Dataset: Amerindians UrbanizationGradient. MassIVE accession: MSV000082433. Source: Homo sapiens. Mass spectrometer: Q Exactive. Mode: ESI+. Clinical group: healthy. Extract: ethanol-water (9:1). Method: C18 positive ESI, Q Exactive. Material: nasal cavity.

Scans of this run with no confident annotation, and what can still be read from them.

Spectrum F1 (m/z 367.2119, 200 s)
above 50% of base peak: 99.044 [C5H7O2+]; 367.213 [C20H31O6+ precursor]
15-50%: 71.050 [C4H7O+]; 93.070 [C7H9+]; 99.081 [C6H11O+]; 109.065 [C7H9O+]; 123.042; 123.081; 125.060 [C7H9O2+]; 137.096 [C9H13O+]; 165.091 [C10H13O2+]; 183.102 [C10H15O3+ (loss of C10H16O3)]; 267.157
below 15%: 81.070 [C6H9+]; 95.049 [C6H7O+]; 95.086 [C7H11+]; 101.060 [C5H9O2+]; 107.086 [C8H11+]; 119.086 [C9H11+]; 127.076 [C7H11O2+]; 225.110; 349.201 [C20H29O5+ (loss of H2O)]
Interpretation: Ion formula probably C20H31O6+.

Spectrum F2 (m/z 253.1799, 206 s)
above 50% of base peak: 107.086 [C8H11+ (loss of C7H14O3)]; 109.101 [C8H13+ (loss of C7H12O3)]; 125.096; 147.117 [C11H15+ (loss of C4H10O3)]; 167.107 [C10H15O2+ (loss of C5H10O)]; 235.169 [C15H23O2+ (loss of H2O)]; 247.085
15-50%: 71.050 [C4H7O+ (loss of C11H18O2)]; 81.070 [C6H9+ (loss of C9H16O3)]; 93.070 [C7H9+ (loss of C8H16O3)]; 95.049 [C6H7O+ (loss of C9H18O2)]; 95.086 [C7H11+ (loss of C8H14O3)]; 105.070 [C8H9+ (loss of C7H16O3)]; 119.086 [C9H11+ (loss of C6H14O3)]; 121.101; 133.101; 135.117 [C10H15+ (loss of C5H10O3)]; 145.101; 149.096 [C10H13O+ (loss of C5H12O2)]; 153.128 [C10H17O+ (loss of C5H8O2)]; 229.075; 235.133
Interpretation: Ion C15H25O3+, likely [M+H]+ of C15H24O3; structure open.

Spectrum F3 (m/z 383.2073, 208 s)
above 50% of base peak: 99.044 [C5H7O2+]
15-50%: 71.050 [C4H7O+]; 123.042; 383.205 [C20H31O7+ precursor]
below 15%: 81.070 [C6H9+]; 83.049 [C5H7O+]; 93.070 [C7H9+]; 95.086 [C7H11+]; 97.065 [C6H9O+]; 101.060 [C5H9O2+]; 107.086 [C8H11+]; 109.065 [C7H9O+]; 111.081 [C7H11O+]; 123.081; 125.060 [C7H9O2+]; 125.096; 127.075 [C7H11O2+]; 135.080 [C9H11O+]; 149.096 [C10H13O+]; 165.091 [C10H13O2+]; 183.102 [C10H15O3+]; 209.118 [C12H17O3+ (loss of C8H14O4)]
Interpretation: Ion formula probably C20H31O7+. Another ion of the same compound would help confirm this.

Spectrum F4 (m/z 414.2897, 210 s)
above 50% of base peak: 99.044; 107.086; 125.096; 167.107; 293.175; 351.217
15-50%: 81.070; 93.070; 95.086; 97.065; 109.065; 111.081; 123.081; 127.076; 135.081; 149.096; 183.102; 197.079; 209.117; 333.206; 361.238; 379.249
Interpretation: Small ions: 107.086 C8H11+, 95.086 C7H11+, 93.070 C7H9+, 81.070 C6H9+. No confident formula. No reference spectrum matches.

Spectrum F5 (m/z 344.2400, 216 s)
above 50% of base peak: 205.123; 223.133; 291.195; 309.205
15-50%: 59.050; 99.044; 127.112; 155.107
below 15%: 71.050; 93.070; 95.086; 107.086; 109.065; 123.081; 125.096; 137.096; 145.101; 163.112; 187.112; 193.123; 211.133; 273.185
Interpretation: Small ions: 145.101 C11H13+, 107.086 C8H11+, 95.086 C7H11+, 93.070 C7H9+, 59.050 C3H7O+. No confident formula. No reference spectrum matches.

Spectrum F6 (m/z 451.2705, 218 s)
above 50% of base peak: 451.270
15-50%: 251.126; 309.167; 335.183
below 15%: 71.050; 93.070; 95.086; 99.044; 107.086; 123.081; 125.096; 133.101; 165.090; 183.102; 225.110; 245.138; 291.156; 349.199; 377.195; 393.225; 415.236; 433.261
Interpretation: Ion formula probably C25H39O7+. This scan alone may not settle the call.

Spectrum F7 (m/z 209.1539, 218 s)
above 50% of base peak: 84.960
15-50%: 71.050 [C4H7O+ (loss of C9H14O)]; 93.070 [C7H9+ (loss of C6H12O2)]; 99.044 [C5H7O2+ (loss of C8H14)]; 102.970; 106.041 [C7H6O+•]; 107.086 [C8H11+ (loss of C5H10O2)]; 121.065 [C8H9O+ (loss of C5H12O)]; 123.081; 133.101; 143.997; 149.060; 151.112 [C10H15O+ (loss of C3H6O)]; 177.055
below 15%: 81.070 [C6H9+ (loss of C7H12O2)]; 95.086 [C7H11+ (loss of C6H10O2)]; 99.081 [C6H11O+ (loss of C7H10O)]; 109.065 [C7H9O+ (loss of C6H12O)]; 121.101; 125.986; 153.091 [C9H13O2+ (loss of C4H8)]; 209.154 [C13H21O2+ precursor]
Interpretation: Ion C13H21O2+, likely [M+H]+ of C13H20O2; structure open.

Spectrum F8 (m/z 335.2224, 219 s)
above 50% of base peak: 335.220 [C18H32NaO4+ precursor]
15-50%: 81.070 [C6H9+]; 93.070 [C7H9+]; 95.086 [C7H11+]; 99.044 [C5H7O2+]; 107.086 [C8H11+]; 109.101 [C8H13+]; 123.081; 125.096; 135.081 [C9H11O+]
below 15%: 85.065 [C5H9O+]; 97.065 [C6H9O+]; 109.065 [C7H9O+]; 111.081 [C7H11O+]; 119.086 [C9H11+]; 121.101; 133.101; 145.101 [C11H13+ (loss of C7H19NaO4)]; 149.096 [C10H13O+ (loss of C8H19NaO3)]; 159.117 [C12H15+ (loss of C6H17NaO4)]; 317.174; 317.211 [C18H30NaO3+ (loss of H2O)]
Interpretation: Ion formula probably C18H32NaO4+.

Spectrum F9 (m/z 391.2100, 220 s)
above 50% of base peak: 149.024 [C8H5O3+]; 391.209 [C20H32NaO6+ precursor]
below 15%: 57.070 [C4H9+]; 71.049 [C4H7O+]; 71.086 [C5H11+]; 81.070 [C6H9+]; 85.065 [C5H9O+]; 93.070 [C7H9+]; 95.086 [C7H11+]; 97.102 [C7H13+]; 99.044 [C5H7O2+]; 107.086 [C8H11+]; 109.065 [C7H9O+]; 109.101 [C8H13+]; 111.081 [C7H11O+]; 123.081; 125.096; 127.112 [C8H15O+]; 135.081 [C9H11O+]; 149.097 [C10H13O+]; 151.076 [C9H11O2+]; 167.034 [C8H7O4+]
Interpretation: Ion formula probably C20H32NaO6+.

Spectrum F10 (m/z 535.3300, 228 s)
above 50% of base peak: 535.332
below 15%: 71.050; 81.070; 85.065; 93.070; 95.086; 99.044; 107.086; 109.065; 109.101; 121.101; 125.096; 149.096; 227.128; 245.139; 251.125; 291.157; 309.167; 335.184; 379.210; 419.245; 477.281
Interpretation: Small ions: 109.101 C8H13+, 107.086 C8H11+, 95.086 C7H11+, 93.070 C7H9+, 81.070 C6H9+. No confident formula. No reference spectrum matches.

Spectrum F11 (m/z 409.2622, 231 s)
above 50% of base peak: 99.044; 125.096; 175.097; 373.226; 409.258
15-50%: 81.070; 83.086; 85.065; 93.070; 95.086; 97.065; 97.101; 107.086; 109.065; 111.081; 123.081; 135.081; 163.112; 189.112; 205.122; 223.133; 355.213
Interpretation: Ion formula probably C19H38NO8+. What was isolated is the M+1 isotope of that ion.

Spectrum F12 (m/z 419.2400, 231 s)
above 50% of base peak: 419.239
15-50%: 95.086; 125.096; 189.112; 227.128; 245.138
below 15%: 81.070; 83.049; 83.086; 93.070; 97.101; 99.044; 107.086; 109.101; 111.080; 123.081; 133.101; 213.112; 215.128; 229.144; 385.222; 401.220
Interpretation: Small ions: 109.101 C8H13+, 107.086 C8H11+, 97.101 C7H13+, 95.086 C7H11+, 93.070 C7H9+, 83.086 C6H11+, 81.070 C6H9+. Ranked ion formulas (unconfirmed): C24H35O6+ (96% of fragment height); C19H35N2O8+ (96% of fragment height). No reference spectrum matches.

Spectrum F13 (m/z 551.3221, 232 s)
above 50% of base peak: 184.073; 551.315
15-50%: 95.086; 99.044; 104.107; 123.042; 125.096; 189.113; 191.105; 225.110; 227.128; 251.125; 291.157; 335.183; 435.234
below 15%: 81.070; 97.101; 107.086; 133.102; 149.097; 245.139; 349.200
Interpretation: Small ions: 107.086 C8H11+, 104.107 C5H14NO+, 97.101 C7H13+, 95.086 C7H11+, 81.070 C6H9+. Possible markers: 104.107 (choline). No confident formula. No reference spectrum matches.

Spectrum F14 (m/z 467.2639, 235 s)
above 50% of base peak: 99.044 [C5H7O2+]
15-50%: 71.050 [C4H7O+]; 109.065 [C7H9O+]; 123.042; 125.096; 165.090 [C10H13O2+]; 467.268 [C25H39O8+ precursor]
below 15%: 81.070 [C6H9+]; 83.049 [C5H7O+]; 93.070 [C7H9+]; 95.050 [C6H7O+]; 95.086 [C7H11+]; 99.081 [C6H11O+]; 107.086 [C8H11+]; 111.081 [C7H11O+]; 119.085 [C9H11+]; 123.080; 127.075 [C7H11O2+]; 133.101; 143.107 [C8H15O2+]; 149.096 [C10H13O+]; 163.112 [C11H15O+]
Interpretation: Ion formula probably C25H39O8+. Another ion of the same compound would help confirm this.

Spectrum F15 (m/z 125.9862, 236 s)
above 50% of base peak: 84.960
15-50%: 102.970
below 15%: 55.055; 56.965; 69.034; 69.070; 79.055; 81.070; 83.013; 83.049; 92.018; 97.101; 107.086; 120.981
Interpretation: Reads as calcium adduct ion (CaC3H4NO2+).
